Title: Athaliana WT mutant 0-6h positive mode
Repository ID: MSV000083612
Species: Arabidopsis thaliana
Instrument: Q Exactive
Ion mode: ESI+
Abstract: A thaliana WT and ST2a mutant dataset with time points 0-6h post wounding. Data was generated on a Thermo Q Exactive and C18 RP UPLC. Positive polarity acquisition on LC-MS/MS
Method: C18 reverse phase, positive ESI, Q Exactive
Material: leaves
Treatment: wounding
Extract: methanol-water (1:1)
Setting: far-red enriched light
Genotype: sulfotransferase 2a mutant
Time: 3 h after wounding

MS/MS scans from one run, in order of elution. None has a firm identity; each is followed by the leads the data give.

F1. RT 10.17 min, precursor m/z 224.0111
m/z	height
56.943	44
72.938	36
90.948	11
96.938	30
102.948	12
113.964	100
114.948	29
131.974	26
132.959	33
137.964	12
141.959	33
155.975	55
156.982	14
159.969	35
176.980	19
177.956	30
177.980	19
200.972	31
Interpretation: Likely inorganic or metal-containing ion. Estimated probability 0.80.

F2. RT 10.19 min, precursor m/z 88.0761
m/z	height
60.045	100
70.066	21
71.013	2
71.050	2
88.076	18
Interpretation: Losses from the precursor: H2O to 70.066, C2H4 to 60.045. Fragments with one fitting formula: 70.066 C4H8N+, 60.045 C2H6NO+. No formula scored well. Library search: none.

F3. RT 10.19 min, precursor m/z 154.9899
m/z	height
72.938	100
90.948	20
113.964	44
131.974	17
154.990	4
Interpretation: Likely inorganic or metal-containing ion. Estimated probability 0.80.

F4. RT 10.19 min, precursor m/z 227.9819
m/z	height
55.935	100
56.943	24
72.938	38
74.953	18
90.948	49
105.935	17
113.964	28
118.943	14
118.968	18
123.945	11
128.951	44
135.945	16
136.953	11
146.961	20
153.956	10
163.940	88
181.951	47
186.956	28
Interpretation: Likely inorganic or metal-containing ion. Estimated probability 0.80.

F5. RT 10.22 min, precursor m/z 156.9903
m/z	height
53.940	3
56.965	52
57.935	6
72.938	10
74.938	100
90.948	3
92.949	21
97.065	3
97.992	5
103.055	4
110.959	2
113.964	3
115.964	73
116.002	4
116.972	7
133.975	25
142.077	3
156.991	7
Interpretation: Likely inorganic or metal-containing ion. Estimated probability 0.80.

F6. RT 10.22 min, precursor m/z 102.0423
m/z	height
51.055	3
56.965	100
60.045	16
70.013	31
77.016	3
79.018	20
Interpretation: Fragments with one fitting formula: 60.045 C2H6NO+. No formula scored well. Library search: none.

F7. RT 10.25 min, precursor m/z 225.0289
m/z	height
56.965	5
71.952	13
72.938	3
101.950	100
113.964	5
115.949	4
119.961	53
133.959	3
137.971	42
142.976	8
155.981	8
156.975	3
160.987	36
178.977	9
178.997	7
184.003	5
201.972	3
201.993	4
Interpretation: Likely inorganic or metal-containing ion. Estimated probability 0.80.

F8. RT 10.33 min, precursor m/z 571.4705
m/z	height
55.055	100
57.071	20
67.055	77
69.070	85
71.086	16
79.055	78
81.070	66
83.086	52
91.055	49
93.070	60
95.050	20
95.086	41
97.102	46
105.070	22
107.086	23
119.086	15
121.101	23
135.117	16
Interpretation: Ion formula probably C37H63O4+. Estimated probability 0.73.
Fragment ions: m/z 135.117 C10H15+; m/z 121.101 C9H13+; m/z 119.086 C9H11+; m/z 107.086 C8H11+; m/z 105.070 C8H9+; m/z 97.102 C7H13+; m/z 95.086 C7H11+; m/z 95.050 C6H7O+; m/z 93.070 C7H9+; m/z 91.055 C7H7+; m/z 83.086 C6H11+; m/z 81.070 C6H9+; m/z 79.055 C6H7+; m/z 71.086 C5H11+; m/z 69.070 C5H9+; m/z 67.055 C5H7+; m/z 57.071 C4H9+; m/z 55.055 C4H7+

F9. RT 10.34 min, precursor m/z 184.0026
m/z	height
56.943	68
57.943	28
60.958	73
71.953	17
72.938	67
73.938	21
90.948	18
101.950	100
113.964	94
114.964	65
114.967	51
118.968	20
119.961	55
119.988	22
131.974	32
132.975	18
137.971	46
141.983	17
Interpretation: Likely inorganic or metal-containing ion. Estimated probability 0.80.

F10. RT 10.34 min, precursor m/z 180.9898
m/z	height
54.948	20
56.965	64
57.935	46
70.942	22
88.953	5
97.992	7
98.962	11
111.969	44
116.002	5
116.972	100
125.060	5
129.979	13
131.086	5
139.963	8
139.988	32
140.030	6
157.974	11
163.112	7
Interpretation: Likely inorganic or metal-containing ion. Estimated probability 0.80.

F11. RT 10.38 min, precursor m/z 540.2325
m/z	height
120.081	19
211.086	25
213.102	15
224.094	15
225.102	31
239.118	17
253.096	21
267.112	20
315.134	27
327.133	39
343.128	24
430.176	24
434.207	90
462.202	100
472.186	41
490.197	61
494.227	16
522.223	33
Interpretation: Ion C28H34N3O8+, likely [M+H]+ of C28H33N3O8; structure open. Estimated probability 0.81.
Fragment ions: m/z 522.223 C28H32N3O7+ loss of H2O; m/z 490.197 C27H28N3O6+ loss of CH6O2; m/z 472.186 C27H26N3O5+ loss of CH8O3; m/z 462.202 C23H30N2O8+•; m/z 434.207 C22H30N2O7+•; m/z 430.176 C25H24N3O4+; m/z 343.128 C18H19N2O5+; m/z 327.133 C15H21NO7+•; m/z 315.134 C17H19N2O4+; m/z 239.118 C15H15N2O+; m/z 225.102 C14H13N2O+; m/z 224.094 C14H12N2O+•; m/z 213.102 C13H13N2O+; m/z 211.086 C13H11N2O+; m/z 120.081 C8H10N+

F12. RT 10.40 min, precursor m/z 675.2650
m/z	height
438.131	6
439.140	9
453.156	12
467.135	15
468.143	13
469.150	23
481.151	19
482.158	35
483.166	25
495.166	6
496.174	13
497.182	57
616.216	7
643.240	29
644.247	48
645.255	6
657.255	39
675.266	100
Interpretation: Ranked ion formulas (unconfirmed): C34H43O14+, score 0.62; C35H39N4O10+, score 0.18. If right, neutral C34H42O14, [M+H]+. Under C34H43O14+: fragment formulas: 657.255 C34H41O13+, 645.255 C33H41O13+, 643.240 C33H39O13+, 497.182 C27H29O9+, 495.166 C27H27O9+, 483.166 C26H27O9+, 481.151 C26H25O9+, 469.150 C25H25O9+, 467.135 C25H23O9+, 453.156 C25H25O8+, 439.140 C24H23O8+. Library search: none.

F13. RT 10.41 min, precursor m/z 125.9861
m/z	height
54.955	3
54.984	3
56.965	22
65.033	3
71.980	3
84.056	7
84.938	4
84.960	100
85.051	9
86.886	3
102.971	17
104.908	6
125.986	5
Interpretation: Reads as calcium adduct ion (CaC3H4NO2+). Estimated probability 0.65.

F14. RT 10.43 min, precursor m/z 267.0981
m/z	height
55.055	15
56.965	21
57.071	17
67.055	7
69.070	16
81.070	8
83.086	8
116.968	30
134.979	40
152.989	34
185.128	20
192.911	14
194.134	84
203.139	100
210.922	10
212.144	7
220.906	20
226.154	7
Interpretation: Fragments with one fitting formula: 83.086 C6H11+, 81.070 C6H9+, 69.070 C5H9+, 67.055 C5H7+, 57.071 C4H9+, 55.055 C4H7+. No formula scored well. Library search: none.

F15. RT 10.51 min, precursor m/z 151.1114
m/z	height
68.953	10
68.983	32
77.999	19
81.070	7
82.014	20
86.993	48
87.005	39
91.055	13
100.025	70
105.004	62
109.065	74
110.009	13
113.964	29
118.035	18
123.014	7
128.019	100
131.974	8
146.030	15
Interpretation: Ion C10H15O+, likely [M+H]+ of C10H14O; structure open. Much of the strong signal is not assigned to this ion.

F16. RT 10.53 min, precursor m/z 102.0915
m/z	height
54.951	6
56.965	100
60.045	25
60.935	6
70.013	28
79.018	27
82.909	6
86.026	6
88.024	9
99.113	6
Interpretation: Ion formula probably C5H12NO+. The call may need more than this one scan. Much of the strong signal is not assigned to this ion.

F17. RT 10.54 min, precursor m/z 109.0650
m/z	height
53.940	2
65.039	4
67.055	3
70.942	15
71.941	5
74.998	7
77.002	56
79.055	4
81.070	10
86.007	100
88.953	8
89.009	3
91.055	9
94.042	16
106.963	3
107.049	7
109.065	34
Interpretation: Ion C7H9O+, likely [M+H]+ of C7H8O; structure open. Much of the strong signal is not assigned to this ion.

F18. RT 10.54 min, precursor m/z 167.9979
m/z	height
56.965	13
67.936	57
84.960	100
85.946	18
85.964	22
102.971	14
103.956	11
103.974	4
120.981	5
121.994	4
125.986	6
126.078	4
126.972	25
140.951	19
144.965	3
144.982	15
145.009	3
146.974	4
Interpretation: Likely inorganic or metal-containing ion. Estimated probability 0.80.

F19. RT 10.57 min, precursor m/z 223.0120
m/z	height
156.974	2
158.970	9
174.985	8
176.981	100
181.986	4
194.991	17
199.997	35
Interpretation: Likely metal adduct ion. Estimated probability 0.66.

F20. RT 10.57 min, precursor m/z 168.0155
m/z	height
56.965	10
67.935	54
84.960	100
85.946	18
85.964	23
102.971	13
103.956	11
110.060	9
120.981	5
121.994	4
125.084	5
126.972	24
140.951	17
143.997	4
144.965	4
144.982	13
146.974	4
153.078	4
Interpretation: Likely inorganic or metal-containing ion. Estimated probability 0.80.

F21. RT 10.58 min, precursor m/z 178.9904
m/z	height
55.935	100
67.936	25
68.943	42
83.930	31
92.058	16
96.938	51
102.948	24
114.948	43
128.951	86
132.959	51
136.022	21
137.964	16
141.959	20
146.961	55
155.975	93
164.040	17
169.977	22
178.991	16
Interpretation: Likely inorganic or metal-containing ion. Estimated probability 0.80.

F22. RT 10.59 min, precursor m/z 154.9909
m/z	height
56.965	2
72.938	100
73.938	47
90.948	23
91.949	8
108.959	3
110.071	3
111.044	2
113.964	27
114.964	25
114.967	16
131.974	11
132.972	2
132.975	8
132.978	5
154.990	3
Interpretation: Likely inorganic or metal-containing ion. Estimated probability 0.80.

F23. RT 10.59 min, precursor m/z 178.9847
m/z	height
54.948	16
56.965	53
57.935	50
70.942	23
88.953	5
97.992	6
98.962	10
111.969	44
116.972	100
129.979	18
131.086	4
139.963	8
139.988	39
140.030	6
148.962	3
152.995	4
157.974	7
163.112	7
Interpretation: Likely inorganic or metal-containing ion. Estimated probability 0.80.

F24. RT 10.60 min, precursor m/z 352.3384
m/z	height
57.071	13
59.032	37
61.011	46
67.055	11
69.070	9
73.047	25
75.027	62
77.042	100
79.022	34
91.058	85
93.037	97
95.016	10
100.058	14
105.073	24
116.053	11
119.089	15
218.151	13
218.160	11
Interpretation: Fragments with one fitting formula: 69.070 C5H9+, 67.055 C5H7+, 57.071 C4H9+. No formula scored well. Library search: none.

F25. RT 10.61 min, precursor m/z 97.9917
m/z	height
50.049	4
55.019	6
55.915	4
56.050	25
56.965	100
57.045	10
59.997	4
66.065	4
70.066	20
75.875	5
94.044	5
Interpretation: No formula scored well. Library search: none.
